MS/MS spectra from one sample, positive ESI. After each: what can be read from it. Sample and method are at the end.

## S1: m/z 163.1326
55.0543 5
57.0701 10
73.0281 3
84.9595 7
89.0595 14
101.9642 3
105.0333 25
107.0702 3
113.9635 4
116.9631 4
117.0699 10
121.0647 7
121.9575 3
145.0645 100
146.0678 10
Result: Likely formula C8H18O3 ([M+H]+, ion C8H19O3+). Much of the strong signal is not assigned to this ion. RT = 9 s

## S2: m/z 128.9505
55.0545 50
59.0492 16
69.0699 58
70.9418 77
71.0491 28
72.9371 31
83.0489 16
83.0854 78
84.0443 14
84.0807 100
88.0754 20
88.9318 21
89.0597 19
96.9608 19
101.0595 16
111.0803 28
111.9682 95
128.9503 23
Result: Not annotated. RT = 14 s

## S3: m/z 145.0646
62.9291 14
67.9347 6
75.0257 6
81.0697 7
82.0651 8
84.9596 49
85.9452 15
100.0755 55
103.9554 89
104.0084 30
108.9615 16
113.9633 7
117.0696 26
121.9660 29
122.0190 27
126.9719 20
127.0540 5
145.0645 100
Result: The ion is C10H9O+. Another ion of the same compound would help confirm this. Much of the strong signal is not assigned to this ion. RT = 26 s

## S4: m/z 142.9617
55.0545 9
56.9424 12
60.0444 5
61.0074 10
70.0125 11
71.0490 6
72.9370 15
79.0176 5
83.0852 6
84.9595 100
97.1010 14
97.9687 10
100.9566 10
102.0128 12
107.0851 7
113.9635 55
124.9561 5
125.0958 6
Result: Not annotated. RT = 48 s

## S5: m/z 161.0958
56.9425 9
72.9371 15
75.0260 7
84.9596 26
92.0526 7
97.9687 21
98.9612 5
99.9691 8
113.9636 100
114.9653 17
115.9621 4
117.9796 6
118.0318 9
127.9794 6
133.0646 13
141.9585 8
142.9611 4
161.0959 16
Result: Likely inorganic or metal-containing ion. Possibly formed in the source. (p = 0.80). RT = 48 s

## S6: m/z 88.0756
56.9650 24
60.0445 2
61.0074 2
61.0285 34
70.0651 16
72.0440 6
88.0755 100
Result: Likely formula C4H9NO ([M+H]+, ion C4H10NO+). RT = 48 s

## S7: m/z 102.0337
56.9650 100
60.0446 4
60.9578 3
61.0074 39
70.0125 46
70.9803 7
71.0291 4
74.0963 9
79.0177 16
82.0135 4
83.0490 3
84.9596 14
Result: Unassigned. RT = 50 s

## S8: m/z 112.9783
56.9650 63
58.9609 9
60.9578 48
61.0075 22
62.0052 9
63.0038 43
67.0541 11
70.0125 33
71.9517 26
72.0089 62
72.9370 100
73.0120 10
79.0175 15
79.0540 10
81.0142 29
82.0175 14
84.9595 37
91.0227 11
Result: No confident match or formula. RT = 59 s

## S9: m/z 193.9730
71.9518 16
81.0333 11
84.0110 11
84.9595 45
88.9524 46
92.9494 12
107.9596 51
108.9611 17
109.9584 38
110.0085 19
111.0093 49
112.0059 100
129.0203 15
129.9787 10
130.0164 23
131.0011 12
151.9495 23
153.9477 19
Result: Likely calcium adduct ion: CaC4H5NO4Na+. (p = 0.58). RT = 59 s

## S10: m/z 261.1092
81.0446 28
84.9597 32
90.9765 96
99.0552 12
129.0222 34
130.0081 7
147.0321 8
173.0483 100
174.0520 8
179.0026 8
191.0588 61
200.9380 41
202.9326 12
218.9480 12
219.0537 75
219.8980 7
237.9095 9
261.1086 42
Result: Best ion formula, uncertain: C13H18NaO4+. This spectrum alone may not be enough to confirm it. Much of the strong signal is not assigned to this ion. RT = 63 s

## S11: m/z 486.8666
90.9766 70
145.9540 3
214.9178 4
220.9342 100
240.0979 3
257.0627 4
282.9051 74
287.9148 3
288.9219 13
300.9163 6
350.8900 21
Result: Likely inorganic or metal-containing ion. (p = 0.80). RT = 64 s

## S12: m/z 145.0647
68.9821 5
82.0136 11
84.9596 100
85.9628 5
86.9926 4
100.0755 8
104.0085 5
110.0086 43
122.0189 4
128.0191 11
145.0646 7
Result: The ion is C10H9O+. Another ion of the same compound would help confirm this. Much of the strong signal is not assigned to this ion. RT = 64 s

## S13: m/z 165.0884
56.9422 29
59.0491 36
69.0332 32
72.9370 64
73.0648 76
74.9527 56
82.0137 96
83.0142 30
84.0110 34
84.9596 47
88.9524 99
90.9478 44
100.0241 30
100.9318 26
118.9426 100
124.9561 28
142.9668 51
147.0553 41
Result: Best ion formula, uncertain: C8H14NaO2+. Another ion of the same compound would help confirm this. Much of the strong signal is not assigned to this ion. RT = 65 s

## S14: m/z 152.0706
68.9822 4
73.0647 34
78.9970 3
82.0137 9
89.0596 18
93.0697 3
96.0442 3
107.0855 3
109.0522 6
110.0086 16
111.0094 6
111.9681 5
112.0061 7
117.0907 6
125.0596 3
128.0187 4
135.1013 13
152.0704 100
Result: Likely formula C8H9NO2 ([M+H]+, ion C8H10NO2+). RT = 68 s

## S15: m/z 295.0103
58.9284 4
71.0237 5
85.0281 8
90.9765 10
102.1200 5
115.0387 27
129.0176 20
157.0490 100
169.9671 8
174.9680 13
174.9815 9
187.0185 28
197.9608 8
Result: Fragments with one fitting formula: 115.0387 C5H7O3+, 85.0281 C4H5O2+. RT = 71 s

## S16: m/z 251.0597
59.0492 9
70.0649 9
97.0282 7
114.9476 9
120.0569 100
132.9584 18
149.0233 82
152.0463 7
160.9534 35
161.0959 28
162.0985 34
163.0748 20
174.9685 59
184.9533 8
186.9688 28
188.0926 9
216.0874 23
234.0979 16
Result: Best ion formula, uncertain: C10H11N4O2S+. RT = 77 s

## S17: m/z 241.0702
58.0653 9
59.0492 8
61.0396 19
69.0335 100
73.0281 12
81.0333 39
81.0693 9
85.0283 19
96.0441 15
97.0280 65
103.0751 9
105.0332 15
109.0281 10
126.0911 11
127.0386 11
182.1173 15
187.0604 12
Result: Best ion formula, uncertain: C11H13O6+. (p = 0.79). RT = 77 s.
Peak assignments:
59.0492 C3H7O+
69.0335 C4H5O+
73.0281 C3H5O2+
81.0333 C5H5O+
81.0693 C6H9+
85.0283 C4H5O2+
97.0280 C5H5O2+
105.0332 C7H5O+
109.0281 C6H5O2+
127.0386 C6H7O3+
187.0604 C8H11O5+ (loss of C3H2O)

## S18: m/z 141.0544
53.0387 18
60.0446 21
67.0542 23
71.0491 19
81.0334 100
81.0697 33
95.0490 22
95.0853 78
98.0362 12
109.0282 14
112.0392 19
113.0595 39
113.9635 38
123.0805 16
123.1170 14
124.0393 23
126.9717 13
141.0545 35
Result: Likely formula C7H8O3 ([M+H]+, ion C7H9O3+). (p = 0.84). RT = 78 s.
Peak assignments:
53.0387 C4H5+ (loss of C3H4O3)
67.0542 C5H7+ (loss of C2H2O3)
71.0491 C4H7O+ (loss of C3H2O2)
81.0334 C5H5O+ (loss of C2H4O2)
95.0490 C6H7O+ (loss of CH2O2)
109.0282 C6H5O2+ (loss of CH4O)
113.0595 C6H9O2+ (loss of CO)
141.0545 C7H9O3+ precursor

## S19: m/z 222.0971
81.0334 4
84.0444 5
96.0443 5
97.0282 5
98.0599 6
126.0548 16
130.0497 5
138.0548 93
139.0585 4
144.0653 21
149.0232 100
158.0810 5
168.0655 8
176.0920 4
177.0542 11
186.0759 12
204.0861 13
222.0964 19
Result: Likely formula C8H15NO6 ([M+H]+, ion C8H16NO6+). (p = 0.95). RT = 79 s.
Chance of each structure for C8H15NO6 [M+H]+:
O=C(O)C1CC(O)C(O)C(C(O)CO)N1: 0.17
CC(NC(CCC(=O)O)C(=O)O)C(O)O (in silico): 0.03
not listed: 0.80
Peak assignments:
84.0444 C4H6NO+
96.0443 C5H6NO+
97.0282 C5H5O2+
98.0599 C5H8NO+
126.0548 C6H8NO2+ (loss of C2H8O4)
130.0497 C5H8NO3+ (loss of C3H8O3)
138.0548 C7H8NO2+ (loss of CH8O4)
144.0653 C6H10NO3+ (loss of C2H6O3)
158.0810 C7H12NO3+ (loss of CH2O2 + H2O)
168.0655 C8H10NO3+ (loss of 3 H2O)
186.0759 C8H12NO4+ (loss of 2 H2O)
204.0861 C8H14NO5+ (loss of H2O)
222.0964 C8H16NO6+ precursor

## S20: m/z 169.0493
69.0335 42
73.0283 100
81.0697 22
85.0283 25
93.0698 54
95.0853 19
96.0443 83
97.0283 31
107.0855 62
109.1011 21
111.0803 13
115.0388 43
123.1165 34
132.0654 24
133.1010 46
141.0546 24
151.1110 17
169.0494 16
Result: Likely formula C8H8O4 ([M+H]+, ion C8H9O4+). (p = 0.76). RT = 80 s.
Peak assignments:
69.0335 C4H5O+
73.0283 C3H5O2+ (loss of C5H4O2)
81.0697 C6H9+ (loss of C2O4)
85.0283 C4H5O2+ (loss of C4H4O2)
97.0283 C5H5O2+ (loss of C3H4O2)
115.0388 C5H7O3+ (loss of C3H2O)
141.0546 C7H9O3+ (loss of CO)
169.0494 C8H9O4+ precursor

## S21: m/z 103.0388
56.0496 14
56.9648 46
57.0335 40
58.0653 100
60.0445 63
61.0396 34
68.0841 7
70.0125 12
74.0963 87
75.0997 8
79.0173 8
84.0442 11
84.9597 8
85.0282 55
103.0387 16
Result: Likely formula C4H6O3 ([M+H]+, ion C4H7O3+). RT = 80 s

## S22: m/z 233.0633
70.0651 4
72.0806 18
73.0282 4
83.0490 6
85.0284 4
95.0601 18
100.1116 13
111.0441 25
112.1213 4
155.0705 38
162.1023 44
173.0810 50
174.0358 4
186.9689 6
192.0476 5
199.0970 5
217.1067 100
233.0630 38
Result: Best ion formula, uncertain: C7H14NaO7+. Another ion of the same compound would help confirm this. Much of the strong signal is not assigned to this ion. RT = 81 s

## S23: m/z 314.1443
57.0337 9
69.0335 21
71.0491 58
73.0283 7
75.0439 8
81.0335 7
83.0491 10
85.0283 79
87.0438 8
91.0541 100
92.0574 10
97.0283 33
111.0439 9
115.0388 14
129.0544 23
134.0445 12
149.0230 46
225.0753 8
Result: Tentative formulas, best first: C11H24NO9+ (96% of fragment height). If C11H24NO9+: peaks explained: 225.0753 C11H13O5+, 149.0230 C8H5O3+, 129.0544 C6H9O3+, 115.0388 C5H7O3+, 111.0439 C6H7O2+, 97.0283 C5H5O2+, 91.0541 C7H7+, 87.0438 C4H7O2+, 85.0283 C4H5O2+, 83.0491 C5H7O+, 81.0335 C5H5O+, 75.0439 C3H7O2+, 73.0283 C3H5O2+, 71.0491 C4H7O+, 69.0335 C4H5O+, 57.0337 C3H5O+. RT = 81 s

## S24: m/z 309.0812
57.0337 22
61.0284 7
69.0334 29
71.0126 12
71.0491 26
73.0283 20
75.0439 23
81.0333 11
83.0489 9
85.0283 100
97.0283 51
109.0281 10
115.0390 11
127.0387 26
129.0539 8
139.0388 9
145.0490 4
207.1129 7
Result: Best ion formula, uncertain: C11H17O10+. (p = 0.67). RT = 81 s.
Peak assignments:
57.0337 C3H5O+
61.0284 C2H5O2+
69.0334 C4H5O+
71.0126 C3H3O2+
71.0491 C4H7O+
73.0283 C3H5O2+
75.0439 C3H7O2+
81.0333 C5H5O+
83.0489 C5H7O+
85.0283 C4H5O2+
97.0283 C5H5O2+
109.0281 C6H5O2+
115.0390 C5H7O3+
127.0387 C6H7O3+
129.0539 C6H9O3+
139.0388 C7H7O3+

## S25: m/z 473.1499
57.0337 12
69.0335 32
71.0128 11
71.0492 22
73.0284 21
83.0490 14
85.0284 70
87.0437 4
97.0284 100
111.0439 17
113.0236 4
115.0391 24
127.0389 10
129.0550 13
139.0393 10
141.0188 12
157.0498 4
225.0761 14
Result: Best ion formula, uncertain: C17H29O15+. Likely class: Organooxygen compounds. (p = 0.73). RT = 83 s.
Peak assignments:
57.0337 C3H5O+
69.0335 C4H5O+
71.0128 C3H3O2+
71.0492 C4H7O+
73.0284 C3H5O2+
83.0490 C5H7O+
85.0284 C4H5O2+
97.0284 C5H5O2+
111.0439 C6H7O2+
115.0391 C5H7O3+
127.0389 C6H7O3+
129.0550 C6H9O3+
139.0393 C7H7O3+
141.0188 C6H5O4+
225.0761 C11H13O5+

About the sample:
Listed for the study as a whole: Aspergillaceae sp., Meruliaceae sp.
Instrument: Q Exactive Plus
Extract: 50/50 methanol/water
Material: unwetted wood shavings
Project: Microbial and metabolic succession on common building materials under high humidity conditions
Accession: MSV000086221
